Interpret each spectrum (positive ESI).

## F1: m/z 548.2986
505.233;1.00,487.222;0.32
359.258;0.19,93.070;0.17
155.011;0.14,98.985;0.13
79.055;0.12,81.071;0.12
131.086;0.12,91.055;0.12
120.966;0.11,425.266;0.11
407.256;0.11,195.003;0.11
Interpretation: Ion formula probably C26H47NO9P+. The call may need more than this one scan. Eluted at 598 s.

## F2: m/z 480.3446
104.107;1.00 [C5H14NO+],480.346;0.16 [C24H51NO6P+ precursor]
184.073;0.13 [C5H15NO4P+],86.097;0.12 [C5H12N+]
125.000;0.06 [C2H6O4P+],311.258;0.05 [C19H35O3+]
107.086;0.05 [C8H11+]
Interpretation: Likely the lipid LPC O-16:1 (C24H50NO6P, [M+H]+). Eluted at 601 s.

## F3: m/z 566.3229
104.107;1.00 [C5H14NO+],184.073;0.90
507.248;0.29,86.097;0.25 [C5H12N+]
566.325;0.12 [C28H50NNaO7P+ precursor],146.982;0.09 [C2H5NaO4P+]
125.000;0.08
Interpretation: Ion C28H50NNaO7P+, likely [M+Na]+ of C28H50NO7P; structure open. Eluted at 601 s.

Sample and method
Source given for the study: environmental samples
MS platform: Q Exactive
Study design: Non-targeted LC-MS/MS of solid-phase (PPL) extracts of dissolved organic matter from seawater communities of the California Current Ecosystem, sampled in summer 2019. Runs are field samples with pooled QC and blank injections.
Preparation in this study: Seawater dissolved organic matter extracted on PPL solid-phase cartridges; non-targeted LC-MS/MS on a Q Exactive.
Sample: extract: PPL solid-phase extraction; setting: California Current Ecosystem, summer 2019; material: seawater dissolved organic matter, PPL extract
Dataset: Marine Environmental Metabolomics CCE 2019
